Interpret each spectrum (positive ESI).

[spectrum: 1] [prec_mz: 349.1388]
• 108.045 / 30 C6H6NO+
• 122.060 / 11 C7H8NO+
• 123.008 / 53
• 135.044 / 23 C8H7O2+
• 141.018 / 16 C6H5O4+
• 145.028 / 11 C9H5O2+
• 163.039 / 77 C9H7O3+
• 168.065 / 33 C8H10NO3+
• 169.013 / 60 C7H5O5+
• 182.081 / 27 C9H12NO3+
• 197.107 / 10 C13H13N2+
• 198.091 / 10 C13H12NO+
• 199.086 / 14 C12H11N2O+
• 211.087 / 12 C13H11N2O+
• 212.093 / 22 C10H14NO4+
• 213.102 / 65 C13H13N2O+
• 214.109 / 13
• 215.117 / 12
• 225.102 / 26 C14H13N2O+
• 227.116 / 11 C11H17NO4+•
• 240.087 / 16 C11H14NO5+
• 241.097 / 19 C14H13N2O2+
• 243.112 / 37 C14H15N2O2+
• 253.097 / 21 C15H13N2O2+
• 254.104 / 20 C12H16NO5+
• 255.113 / 15 C15H15N2O2+
• 261.124 / 27 C14H17N2O3+
• 271.107 / 28
• 272.115 / 100 C15H16N2O3+•
• 273.123 / 46 C15H17N2O3+
• 285.122 / 18
• 289.118 / 30 C15H17N2O4+
• 303.133 / 67
• 321.144 / 42 C16H21N2O5+
• 331.128 / 67 C17H19N2O5+
• 349.139 / 48 C17H21N2O6+ (precursor)
Interpretation: Likely formula C17H20N2O6 ([M+H]+, ion C17H21N2O6+). CE 27.5.

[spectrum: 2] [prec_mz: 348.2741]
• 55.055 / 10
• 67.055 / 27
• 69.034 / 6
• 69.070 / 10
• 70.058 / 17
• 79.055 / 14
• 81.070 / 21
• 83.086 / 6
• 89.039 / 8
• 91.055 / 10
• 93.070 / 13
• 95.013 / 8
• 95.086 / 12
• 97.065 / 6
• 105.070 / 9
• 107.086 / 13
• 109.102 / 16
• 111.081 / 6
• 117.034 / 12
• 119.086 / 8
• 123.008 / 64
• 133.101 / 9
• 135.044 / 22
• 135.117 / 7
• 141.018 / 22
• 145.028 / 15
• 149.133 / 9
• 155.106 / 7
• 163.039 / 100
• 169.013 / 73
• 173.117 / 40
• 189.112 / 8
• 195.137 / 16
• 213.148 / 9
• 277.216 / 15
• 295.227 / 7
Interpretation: Tentative composition C18H38NO5+. CE 27.5.

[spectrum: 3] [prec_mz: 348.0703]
• 85.029 / 6 C4H5O2+
• 97.029 / 2
• 98.985 / 2
• 136.062 / 100 C5H6N5+ protonated adenine
• 164.994 / 2
• 348.070 / 7 C10H15N5O7P+ (precursor)
Interpretation: Likely adenosine 5'-monophosphate, Nc1ncnc2c1ncn2C1OC(COP(=O)(O)O)C(O)C1O (C10H14N5O7P, [M+H]+). CE 27.5.
Chance of each structure for C10H14N5O7P [M+H]+: adenosine 5'-monophosphate, Nc1ncnc2c1ncn2C1OC(COP(=O)(O)O)C(O)C1O: 0.78; 2'-Adenylic acid, Nc1ncnc2c1ncn2C1OC(CO)C(O)C1OP(=O)(O)O: 0.05; 3'-AMP, Nc1ncnc2c1ncn2C1OC(CO)C(OP(=O)(O)O)C1O: 0.04; 7-(5-O-phosphono-ribofuranosyl)-7H-purin-2-amine, N=c1nc2ncn(C3OC(COP(=O)(O)O)C(O)C3O)c2c[nH]1: 0.03; something else: 0.10

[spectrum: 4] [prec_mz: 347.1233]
• 65.039 / 4 C5H5+
• 67.055 / 6 C5H7+
• 69.070 / 3 C5H9+
• 92.050 / 16 C6H6N+
• 96.045 / 3 C5H6NO+
• 120.044 / 8 C7H6NO+
• 138.055 / 14 C7H8NO2+
• 164.070 / 10 C9H10NO2+
• 166.050 / 14 C8H8NO3+
• 170.096 / 3 C12H12N+
• 182.081 / 8 C9H12NO3+
• 198.092 / 12 C13H12NO+
• 199.086 / 5 C12H11N2O+
• 212.108 / 4 C14H14NO+
• 213.101 / 9
• 214.086 / 3 C13H12NO2+
• 226.087 / 19 C14H12NO2+
• 227.080 / 7
• 227.116 / 4
• 240.102 / 5 C15H14NO2+
• 241.097 / 33 C14H13N2O2+
• 242.104 / 5 C11H16NO5+
• 255.112 / 7 C15H15N2O2+
• 256.097 / 3 C15H14NO3+
• 259.108 / 8 C14H15N2O3+
• 267.113 / 3 C16H15N2O2+
• 268.097 / 8 C16H14NO3+
• 269.092 / 9 C15H13N2O3+
• 283.107 / 7
• 286.106 / 7
• 287.102 / 18 C15H15N2O4+
• 301.118 / 23
• 311.102 / 7
• 319.128 / 7
• 329.112 / 7
• 347.123 / 100 C17H19N2O6+ (precursor)
Interpretation: Likely formula C17H18N2O6 ([M+H]+, ion C17H19N2O6+). CE 27.5.

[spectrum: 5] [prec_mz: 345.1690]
• 55.055 / 11 C4H7+
• 67.055 / 10 C5H7+
• 69.034 / 6 C4H5O+
• 72.081 / 6
• 80.050 / 6
• 81.034 / 6 C5H5O+
• 81.071 / 12 C6H9+
• 83.086 / 5 C6H11+
• 86.097 / 8
• 91.055 / 7 C7H7+
• 95.050 / 5 C6H7O+
• 95.086 / 8 C7H11+
• 97.029 / 11 C5H5O2+
• 103.055 / 12 C8H7+
• 105.070 / 8 C8H9+
• 109.101 / 11 C8H13+
• 114.037 / 9
• 116.017 / 9
• 119.086 / 8 C9H11+
• 121.065 / 6 C8H9O+
• 122.036 / 9
• 123.044 / 7 C7H7O2+
• 131.049 / 12 C9H7O+
• 133.065 / 14 C9H9O+
• 135.080 / 6 C9H11O+
• 137.060 / 100 C8H9O2+
• 137.096 / 14 C9H13O+
• 142.032 / 60
• 153.055 / 7 C8H9O3+
• 159.083 / 6
• 162.022 / 12
• 163.075 / 28 C10H11O2+
• 165.091 / 13 C10H13O2+
• 170.027 / 23
• 245.058 / 11
• 328.052 / 8
Interpretation: Ion formula C20H25O5+; adduct and structure open. CE 27.5.
Chance of each structure: Secoisolariciresinol, COc1cc(CC(CO)C(CO)Cc2ccc(O)c(OC)c2)ccc1O as [M+H-H2O]+: 0.26; 3,4-Divanillyltetrahydrofuran, COc1cc(CC2COCC2Cc2ccc(O)c(OC)c2)ccc1O as [M+H]+: 0.14; something else: 0.60

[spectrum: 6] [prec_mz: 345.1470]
• 55.055 / 18 C4H7+
• 58.996 / 5 C2H3S+
• 67.055 / 4 C5H7+
• 80.050 / 15 C5H6N+
• 81.034 / 3
• 81.071 / 3
• 83.086 / 10 C6H11+
• 84.045 / 4
• 86.061 / 2
• 86.990 / 3
• 95.086 / 3
• 96.045 / 2
• 105.070 / 2
• 108.045 / 3
• 109.101 / 7 C8H13+
• 114.037 / 14 C5H8NS+
• 116.017 / 12 C4H6NOS+
• 136.039 / 2
• 137.060 / 6 C8H9O2+
• 137.096 / 11 C9H13O+
• 142.032 / 100 C6H8NOS+
• 144.011 / 6 C5H6NO2S+
• 159.084 / 13 C8H15OS+
• 162.022 / 15 C5H8NO3S+
• 165.091 / 6 C10H13O2+
• 170.027 / 33 C7H8NO2S+
• 199.053 / 6 C8H11N2O2S+
• 227.049 / 5 C9H11N2O3S+
• 242.121 / 2
• 245.059 / 17 C9H13N2O4S+
• 262.111 / 4
Interpretation: Tentative composition C15H25N2O5S+. CE 27.5.

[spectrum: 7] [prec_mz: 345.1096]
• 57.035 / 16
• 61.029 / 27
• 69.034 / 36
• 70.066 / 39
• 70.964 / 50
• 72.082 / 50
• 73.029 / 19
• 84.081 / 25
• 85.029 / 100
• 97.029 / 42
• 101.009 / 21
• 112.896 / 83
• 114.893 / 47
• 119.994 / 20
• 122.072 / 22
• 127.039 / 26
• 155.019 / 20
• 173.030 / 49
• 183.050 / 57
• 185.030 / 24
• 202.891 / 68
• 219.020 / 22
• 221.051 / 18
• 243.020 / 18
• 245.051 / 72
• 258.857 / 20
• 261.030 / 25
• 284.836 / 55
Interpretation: Low-mass fragments fit 127.039 C6H7O3+, 122.072 C6H8N3+, 97.029 C5H5O2+, 85.029 C4H5O2+, 84.081 C5H10N+, 70.066 C4H8N+. Formula: undetermined. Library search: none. CE 27.5.

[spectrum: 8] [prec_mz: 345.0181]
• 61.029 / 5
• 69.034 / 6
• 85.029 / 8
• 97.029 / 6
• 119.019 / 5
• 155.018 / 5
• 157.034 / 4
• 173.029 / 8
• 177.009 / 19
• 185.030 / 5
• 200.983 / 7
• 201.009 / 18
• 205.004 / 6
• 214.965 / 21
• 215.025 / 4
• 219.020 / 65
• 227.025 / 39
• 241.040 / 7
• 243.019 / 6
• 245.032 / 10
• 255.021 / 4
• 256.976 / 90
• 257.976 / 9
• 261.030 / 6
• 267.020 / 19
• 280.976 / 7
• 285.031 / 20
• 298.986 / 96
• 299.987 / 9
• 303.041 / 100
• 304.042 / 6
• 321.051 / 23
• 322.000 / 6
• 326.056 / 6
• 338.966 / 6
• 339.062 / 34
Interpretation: Low-mass fragments fit 97.029 C5H5O2+, 85.029 C4H5O2+. Formula: undetermined. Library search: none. CE 27.5.

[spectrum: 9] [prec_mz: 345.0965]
• 67.055 / 1
• 69.953 / 2
• 81.071 / 1
• 97.065 / 2
• 109.101 / 2
• 137.096 / 3
• 153.018 / 3 C7H5O4+
• 163.039 / 2
• 165.091 / 2
• 178.062 / 7 C10H10O3+•
• 216.042 / 5
• 227.034 / 2
• 231.066 / 3 C13H11O4+
• 241.050 / 1
• 243.064 / 1
• 244.037 / 3
• 255.029 / 14
• 259.060 / 4 C14H11O5+
• 269.044 / 4 C15H9O5+
• 272.031 / 1
• 283.024 / 3
• 287.055 / 12 C15H11O6+
• 297.040 / 3 C16H9O6+
• 299.054 / 1
• 300.027 / 6
• 312.063 / 1
• 315.049 / 64 C16H11O7+
• 316.052 / 1
• 329.065 / 2
• 330.073 / 18 C17H14O7+•
• 345.096 / 100 C18H17O7+ (precursor)
Interpretation: [M+H]+ of C18H16O7; a weak lead is 7-demethylrobustigenin, COc1cc(OC)c(-c2coc3cc(O)cc(O)c3c2=O)cc1OC or something close to it. CE 27.5.
Chance of each structure for C18H16O7 [M+H]+: 7-demethylrobustigenin, COc1cc(OC)c(-c2coc3cc(O)cc(O)c3c2=O)cc1OC: 0.42; something else: 0.58

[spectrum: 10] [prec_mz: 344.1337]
• 69.034 / 3
• 81.034 / 2
• 85.029 / 17 C4H5O2+
• 91.055 / 5 C7H7+
• 97.029 / 4 C5H5O2+
• 119.049 / 20 C8H7O+
• 127.039 / 2
• 145.049 / 4
• 147.044 / 100 C9H7O2+
• 148.048 / 3
• 165.055 / 47 C9H9O3+
Interpretation: [M+NH4]+ of C15H18O8; a weak lead is Coumaroyl Hexoside, O=C(C=Cc1ccc(O)cc1)OC1OC(CO)C(O)C(O)C1O or something close to it. CE 27.5.
Chance of each structure for C15H18O8 [M+NH4]+: Coumaroyl Hexoside, O=C(C=Cc1ccc(O)cc1)OC1OC(CO)C(O)C(O)C1O: 0.55; O=C(C=Cc1ccccc1O)OC1OC(CO)C(O)C(O)C1O: 0.05; O=C(C=Cc1ccc(O)cc1)OCC1OC(O)C(O)C(O)C1O: 0.04; O=C(O)C=Cc1ccc(OC2OC(CO)C(O)C(O)C2O)cc1: 0.04; something else: 0.32

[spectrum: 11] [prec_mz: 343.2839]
• 55.055 / 16 C4H7+
• 67.055 / 25 C5H7+
• 69.071 / 39 C5H9+
• 71.050 / 12 C4H7O+
• 79.055 / 31 C6H7+
• 81.034 / 13 C5H5O+
• 81.071 / 87 C6H9+
• 83.086 / 16 C6H11+
• 91.054 / 25 C7H7+
• 93.070 / 53 C7H9+
• 95.049 / 15 C6H7O+
• 95.086 / 62 C7H11+
• 97.065 / 23 C6H9O+
• 105.070 / 23 C8H9+
• 107.086 / 33 C8H11+
• 109.102 / 37 C8H13+
• 119.085 / 17 C9H11+
• 121.102 / 24 C9H13+
• 123.117 / 25 C9H15+
• 133.101 / 14 C10H13+
• 135.080 / 17 C9H11O+
• 135.117 / 18 C10H15+
• 137.059 / 11 C8H9O2+
• 147.117 / 12 C11H15+
• 151.039 / 14
• 167.034 / 19
• 207.065 / 13
• 243.066 / 22
• 271.060 / 27
• 282.052 / 31
• 297.075 / 29
• 300.062 / 46
• 310.047 / 14
• 313.070 / 12
• 314.078 / 26
• 328.057 / 100
Interpretation: Ion formula C20H39O4+; adduct and structure open. CE 27.5.

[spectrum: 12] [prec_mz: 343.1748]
• 55.019 / 4 C3H3O+
• 57.034 / 9 C3H5O+
• 61.029 / 14 C2H5O2+
• 69.034 / 32 C4H5O+
• 71.050 / 7 C4H7O+
• 73.029 / 5 C3H5O2+
• 79.055 / 5 C6H7+
• 81.034 / 17 C5H5O+
• 81.071 / 8 C6H9+
• 85.029 / 100 C4H5O2+
• 85.065 / 5 C5H9O+
• 87.045 / 6 C4H7O2+
• 91.039 / 7 C3H7O3+
• 91.055 / 5 C7H7+
• 93.070 / 14 C7H9+
• 95.050 / 32 C6H7O+
• 95.086 / 11 C7H11+
• 97.029 / 35 C5H5O2+
• 99.044 / 6 C5H7O2+
• 105.070 / 11 C8H9+
• 107.086 / 11 C8H11+
• 109.029 / 9 C6H5O2+
• 109.065 / 22 C7H9O+
• 119.086 / 7 C9H11+
• 121.065 / 9 C8H9O+
• 121.101 / 11 C9H13+
• 123.081 / 6 C8H11O+
• 127.039 / 20 C6H7O3+
• 135.117 / 11 C10H15+
• 145.049 / 22 C6H9O4+
• 145.101 / 13 C11H13+
• 147.116 / 11 C11H15+
• 163.112 / 60 C11H15O+
• 165.127 / 10 C11H17O+
• 181.122 / 78 C11H17O2+
• 223.133 / 8 C13H19O3+
Interpretation: Likely formula C17H26O7 ([M+H]+, ion C17H27O7+). CE 27.5.
Chance of each structure for C17H26O7 [M+H]+: Jasmolone glucoside, CCC=CCC1=C(C)C(OC2OC(CO)C(O)C(O)C2O)CC1=O: 0.13; something else: 0.87

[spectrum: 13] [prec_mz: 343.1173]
• 67.055 / 3
• 79.055 / 4 C6H7+
• 81.070 / 3 C6H9+
• 95.050 / 3 C6H7O+
• 97.065 / 6 C6H9O+
• 105.070 / 6 C8H9+
• 119.085 / 3 C9H11+
• 121.065 / 4 C8H9O+
• 133.065 / 5 C9H9O+
• 151.039 / 4 C8H7O3+
• 165.091 / 13 C10H13O2+
• 178.062 / 4
• 193.086 / 3 C11H13O3+
• 214.063 / 5
• 239.070 / 3
• 242.056 / 6
• 253.050 / 14 C15H9O4+
• 257.081 / 6 C15H13O4+
• 267.028 / 4
• 267.065 / 4 C16H11O4+
• 270.016 / 11
• 281.044 / 4 C16H9O5+
• 282.052 / 8 C16H10O5+•
• 285.039 / 12 C15H9O6+
• 285.076 / 15 C16H13O5+
• 295.024 / 5
• 295.060 / 4 C17H11O5+
• 298.046 / 8
• 299.102 / 4
• 310.046 / 5
• 313.034 / 40
• 313.070 / 69 C17H13O6+
• 314.073 / 3
• 328.057 / 10
• 328.094 / 20 C18H16O6+•
• 343.118 / 100 C19H19O6+ (precursor)
Interpretation: Likely formula C19H18O6 ([M+H]+, ion C19H19O6+). CE 27.5.
Chance of each structure for C19H18O6 [M+H]+: COc1ccc(OC)c(-c2oc3ccc(OC)cc3c(=O)c2OC)c1 (in silico): 0.09; Bryacarpene 3, COc1ccc2c(c1)OCc1c-2oc2c(OC)c(OC)c(OC)cc12: 0.03; something else: 0.88

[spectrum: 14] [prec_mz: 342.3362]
• 55.055 / 3
• 57.071 / 21 C4H9+
• 62.061 / 3
• 67.055 / 4
• 69.071 / 4 C5H9+
• 71.086 / 13 C5H11+
• 73.029 / 2
• 81.070 / 4 C6H9+
• 83.086 / 4
• 85.102 / 5 C6H13+
• 95.086 / 5 C7H11+
• 97.101 / 2
• 118.065 / 3
• 174.185 / 4 C10H24NO+
• 214.085 / 3
• 230.248 / 4 C14H32NO+
• 282.184 / 4
• 283.263 / 100 C18H35O2+
• 284.268 / 3
• 300.195 / 2
• 342.335 / 37 C21H44NO2+ (precursor)
Interpretation: [M]+ of C21H44NO2; a weak lead is hexadecanoylcholine, CCCCCCCCCCCCCCCC(=O)OCC[N+](C)(C)C or something close to it. Class: Organonitrogen compounds. CE 27.5.
Chance of each structure for C21H44NO2 [M]+: hexadecanoylcholine, CCCCCCCCCCCCCCCC(=O)OCC[N+](C)(C)C: 0.70; something else: 0.30

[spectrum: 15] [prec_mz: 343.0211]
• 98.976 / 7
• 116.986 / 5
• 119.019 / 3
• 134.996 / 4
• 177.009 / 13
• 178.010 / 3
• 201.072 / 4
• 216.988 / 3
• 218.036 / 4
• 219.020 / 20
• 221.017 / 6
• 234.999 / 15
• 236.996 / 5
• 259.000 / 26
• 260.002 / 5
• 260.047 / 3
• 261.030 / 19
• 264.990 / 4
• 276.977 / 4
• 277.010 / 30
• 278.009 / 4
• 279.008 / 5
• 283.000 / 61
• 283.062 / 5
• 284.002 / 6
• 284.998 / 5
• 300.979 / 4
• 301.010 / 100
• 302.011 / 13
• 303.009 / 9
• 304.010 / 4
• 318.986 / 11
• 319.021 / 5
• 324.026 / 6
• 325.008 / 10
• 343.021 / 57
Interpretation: Likely metal adduct ion. CE 27.5.

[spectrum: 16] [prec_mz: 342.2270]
• 55.055 / 5 C4H7+
• 71.086 / 8 C5H11+
• 79.055 / 2
• 81.070 / 4 C6H9+
• 83.050 / 4 C5H7O+
• 86.061 / 8 C4H8NO+
• 93.070 / 2
• 95.086 / 2
• 96.081 / 5 C6H10N+
• 97.065 / 6 C6H9O+
• 98.097 / 5 C6H12N+
• 99.081 / 3
• 101.060 / 4 C5H9O2+
• 108.081 / 2
• 111.044 / 4 C6H7O2+
• 116.107 / 21 C6H14NO+
• 142.086 / 6 C7H12NO2+
• 143.107 / 5 C8H15O2+
• 154.159 / 3
• 164.107 / 2
• 166.159 / 2
• 173.081 / 3
• 196.169 / 8 C12H22NO+
• 208.133 / 2
• 214.180 / 100 C12H24NO2+
• 215.070 / 2
• 215.183 / 3
• 226.144 / 13 C12H20NO3+
• 244.154 / 35 C12H22NO4+
• 342.227 / 6 C18H32NO5+ (precursor)
Interpretation: Tentative composition C18H32NO5+. CE 27.5.

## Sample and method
Organism listed for the study: Oenanthe javanica
Acquired on: Q Exactive
Data set: Reference metabolome of Oenanthe javanica, several tissues, redundant spectra removed
